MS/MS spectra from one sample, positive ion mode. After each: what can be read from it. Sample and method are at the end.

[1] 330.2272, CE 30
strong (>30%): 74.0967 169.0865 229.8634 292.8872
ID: Tentative composition C17H32NO5+. Confidence 0.64. The spectrum may be mixed. RT = 28.3 min.
Peak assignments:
169.0865 = C9H13O3+
74.0967 = C4H12N+

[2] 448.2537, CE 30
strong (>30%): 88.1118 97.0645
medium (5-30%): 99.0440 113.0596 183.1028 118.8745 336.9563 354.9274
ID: Tentative composition C21H38NO9+. Confidence 0.57. The spectrum may be mixed. RT = 28.3 min.
Peak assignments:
113.0596 = C6H9O2+
99.0440 = C5H7O2+
97.0645 = C6H9O+
88.1118 = C5H14N+

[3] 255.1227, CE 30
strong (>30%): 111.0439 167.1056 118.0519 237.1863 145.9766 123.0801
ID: Tentative composition C13H19O5+. This scan alone may not settle the call. Confidence 0.71. The spectrum may be mixed. RT = 28.3 min.
Peak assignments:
167.1056 = C10H15O2+ loss of C3H4O3
123.0801 = C8H11O+
111.0439 = C6H7O2+

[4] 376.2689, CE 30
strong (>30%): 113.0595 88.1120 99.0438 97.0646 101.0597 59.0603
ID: Tentative composition C19H38NO6+. This scan alone may not settle the call. Confidence 0.90. The spectrum may be mixed. RT = 28.3 min.
Peak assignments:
113.0595 = C6H9O2+
101.0597 = C5H9O2+
99.0438 = C5H7O2+
97.0646 = C6H9O+
88.1120 = C5H14N+

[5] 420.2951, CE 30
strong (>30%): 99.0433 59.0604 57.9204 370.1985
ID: Tentative composition C21H42NO7+. This ion alone may not settle the call. Much of the strong signal is not assigned to this ion. The spectrum may be mixed. RT = 28.3 min

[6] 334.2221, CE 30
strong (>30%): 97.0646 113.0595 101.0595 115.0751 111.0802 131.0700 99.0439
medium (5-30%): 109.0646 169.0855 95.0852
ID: Ion C16H32NO6+, likely [M+NH4]+ of C16H28O6; structure open. Confidence 0.88. The spectrum may be mixed. RT = 28.3 min.
Peak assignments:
169.0855 = C9H13O3+
131.0700 = C6H11O3+
115.0751 = C6H11O2+
113.0595 = C6H9O2+
111.0802 = C7H11O+
109.0646 = C7H9O+
101.0595 = C5H9O2+
99.0439 = C5H7O2+
97.0646 = C6H9O+
95.0852 = C7H11+

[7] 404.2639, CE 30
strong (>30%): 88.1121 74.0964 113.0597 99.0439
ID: Tentative composition C20H38NO7+. This scan alone may not settle the call. Confidence 0.83. RT = 28.3 min.
Peak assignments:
113.0597 = C6H9O2+
99.0439 = C5H7O2+
88.1121 = C5H14N+
74.0964 = C4H12N+

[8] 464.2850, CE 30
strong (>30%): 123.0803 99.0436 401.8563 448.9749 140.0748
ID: Tentative composition C22H42NO9+. This ion alone may not settle the call. Much of the strong signal is not assigned to this ion. RT = 28.3 min

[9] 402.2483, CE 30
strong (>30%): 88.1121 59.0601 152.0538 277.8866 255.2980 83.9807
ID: Tentative composition C20H36NO7+. This scan alone may not settle the call. Much of the strong signal is not assigned to this ion. The spectrum may be mixed. RT = 28.3 min

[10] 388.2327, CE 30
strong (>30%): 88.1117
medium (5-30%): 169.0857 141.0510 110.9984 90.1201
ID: Tentative composition C19H34NO7+. This scan alone may not settle the call. Confidence 0.83. The spectrum may be mixed. RT = 28.3 min.
Peak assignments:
169.0857 = C9H13O3+
88.1117 = C5H14N+

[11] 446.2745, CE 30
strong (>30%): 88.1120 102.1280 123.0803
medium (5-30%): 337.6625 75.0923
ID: Tentative composition C22H40NO8+. This scan alone may not settle the call. Confidence 0.83. RT = 28.3 min.
Peak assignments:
123.0803 = C8H11O+
102.1280 = C6H16N+
88.1120 = C5H14N+

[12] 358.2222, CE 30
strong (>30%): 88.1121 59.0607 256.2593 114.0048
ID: Tentative composition C18H32NO6+. This scan alone may not settle the call. Much of the strong signal is not assigned to this ion. The spectrum may be mixed. RT = 28.3 min

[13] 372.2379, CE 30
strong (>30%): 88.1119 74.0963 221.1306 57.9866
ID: Tentative composition C19H34NO6+. This scan alone may not settle the call. Confidence 0.88. The spectrum may be mixed. RT = 28.3 min.
Peak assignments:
88.1119 = C5H14N+
74.0963 = C4H12N+

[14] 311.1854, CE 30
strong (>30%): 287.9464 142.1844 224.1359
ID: Tentative composition C17H27O5+. This ion alone may not settle the call. Much of the strong signal is not assigned to this ion. The spectrum may be mixed. RT = 28.3 min

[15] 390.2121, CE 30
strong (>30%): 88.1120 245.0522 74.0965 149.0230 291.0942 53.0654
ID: Tentative composition C18H32NO8+. This scan alone may not settle the call. Confidence 0.80. The spectrum may be mixed. RT = 28.3 min.
Peak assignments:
291.0942 = C11H17NO8+•
245.0522 = C9H11NO7+•
149.0230 = C8H5O3+

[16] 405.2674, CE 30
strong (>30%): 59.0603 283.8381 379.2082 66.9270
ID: Tentative composition C20H38NO7+. What was isolated is the M+1 isotope of that ion. The spectrum may be mixed. RT = 28.3 min

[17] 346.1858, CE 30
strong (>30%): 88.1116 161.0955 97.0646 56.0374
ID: Tentative composition C16H28NO7+. This scan alone may not settle the call. Confidence 0.86. The spectrum may be mixed. RT = 28.3 min.
Peak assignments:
161.0955 = C11H13O+
97.0646 = C6H9O+
88.1116 = C5H14N+

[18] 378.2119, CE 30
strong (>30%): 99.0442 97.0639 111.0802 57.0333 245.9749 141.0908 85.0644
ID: Ion C17H32NO8+, likely [M+NH4]+ of C17H28O8; structure open. This scan alone may not settle the call. Confidence 0.80. RT = 28.3 min.
Peak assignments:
141.0908 = C8H13O2+
111.0802 = C7H11O+
99.0442 = C5H7O2+
97.0639 = C6H9O+
85.0644 = C5H9O+
57.0333 = C3H5O+
Possible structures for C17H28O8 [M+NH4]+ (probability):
C(OCC(COCC1CO1)(COCC1CO1)COCC1CO1)C1CO1 0.10
none of these 0.90

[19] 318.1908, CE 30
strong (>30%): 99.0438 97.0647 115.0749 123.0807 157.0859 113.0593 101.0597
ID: Tentative composition C15H28NO6+. Confidence 0.87. RT = 28.3 min.
Peak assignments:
157.0859 = C8H13O3+
123.0807 = C8H11O+
115.0749 = C6H11O2+
113.0593 = C6H9O2+
101.0597 = C5H9O2+
99.0438 = C5H7O2+
97.0647 = C6H9O+

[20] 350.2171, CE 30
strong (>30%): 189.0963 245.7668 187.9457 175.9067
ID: The ion is C16H32NO7+. This scan alone may not settle the call. Much of the strong signal is not assigned to this ion. RT = 28.3 min

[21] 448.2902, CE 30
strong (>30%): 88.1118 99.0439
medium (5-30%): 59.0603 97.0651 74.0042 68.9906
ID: Tentative composition C22H42NO8+. Confidence 0.51. RT = 28.3 min.
Peak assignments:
99.0439 = C5H7O2+
97.0651 = C6H9O+
88.1118 = C5H14N+

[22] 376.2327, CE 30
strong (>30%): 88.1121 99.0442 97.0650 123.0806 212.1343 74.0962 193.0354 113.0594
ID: Tentative composition C18H34NO7+. Confidence 0.67. RT = 28.3 min.
Peak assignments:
123.0806 = C8H11O+
113.0594 = C6H9O2+
99.0442 = C5H7O2+
97.0650 = C6H9O+
88.1121 = C5H14N+
74.0962 = C4H12N+

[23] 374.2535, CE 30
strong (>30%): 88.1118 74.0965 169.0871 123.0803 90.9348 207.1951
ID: Tentative composition C19H36NO6+. This scan alone may not settle the call. Confidence 0.88. The spectrum may be mixed. RT = 28.3 min.
Peak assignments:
123.0803 = C8H11O+
88.1118 = C5H14N+
74.0965 = C4H12N+

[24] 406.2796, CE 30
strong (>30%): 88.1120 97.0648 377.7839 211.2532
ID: Tentative composition C20H40NO7+. Confidence 0.51. The spectrum may be mixed. RT = 28.3 min.
Peak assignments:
97.0648 = C6H9O+
88.1120 = C5H14N+

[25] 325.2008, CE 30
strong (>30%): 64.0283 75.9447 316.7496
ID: The ion is C18H29O5+. This scan alone may not settle the call. Much of the strong signal is not assigned to this ion. RT = 28.3 min

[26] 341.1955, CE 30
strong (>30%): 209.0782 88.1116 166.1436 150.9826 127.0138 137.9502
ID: Tentative composition C18H29O6+. This scan alone may not settle the call. Much of the strong signal is not assigned to this ion. The spectrum may be mixed. RT = 28.3 min

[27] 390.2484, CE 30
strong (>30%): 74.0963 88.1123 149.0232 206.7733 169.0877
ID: Tentative composition C19H36NO7+. This scan alone may not settle the call. Confidence 0.82. RT = 28.3 min.
Peak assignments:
169.0877 = C12H11N+•
149.0232 = C8H5O3+
88.1123 = C5H14N+
74.0963 = C4H12N+

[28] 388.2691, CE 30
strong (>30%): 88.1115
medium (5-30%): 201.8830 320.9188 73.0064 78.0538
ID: Tentative composition C20H38NO6+. Confidence 0.62. The spectrum may be mixed. RT = 28.3 min.
Peak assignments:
88.1115 = C5H14N+
78.0538 = C2H8NO2+
Possible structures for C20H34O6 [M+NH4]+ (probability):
TXB2, CCCCCC(O)C=CC1OC(O)CC(O)C1CC=CCCCC(=O)O 0.20
none of these 0.80

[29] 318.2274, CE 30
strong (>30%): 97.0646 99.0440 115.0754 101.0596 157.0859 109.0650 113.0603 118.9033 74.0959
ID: Tentative composition C16H32NO5+. Confidence 0.83. The spectrum may be mixed. RT = 28.4 min.
Peak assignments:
157.0859 = C8H13O3+
115.0754 = C6H11O2+
113.0603 = C6H9O2+
109.0650 = C7H9O+
101.0596 = C5H9O2+
99.0440 = C5H7O2+
97.0646 = C6H9O+
74.0959 = C4H12N+

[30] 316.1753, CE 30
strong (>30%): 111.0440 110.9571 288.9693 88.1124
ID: Tentative composition C15H26NO6+. Confidence 0.53. The spectrum may be mixed. RT = 28.4 min.
Peak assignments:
111.0440 = C6H7O2+
88.1124 = C5H14N+

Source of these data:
Source: Caenorhabditis elegans
MS platform: Thermo Orbitrap ID-X Tribrid
Genotype: wild type
Material: whole worms (day 1 adults)
Method: positive mode lipidomics, C18
Medium: NGM plates with OP50, 51 mM NaCl
Time: day 1 adult
Sample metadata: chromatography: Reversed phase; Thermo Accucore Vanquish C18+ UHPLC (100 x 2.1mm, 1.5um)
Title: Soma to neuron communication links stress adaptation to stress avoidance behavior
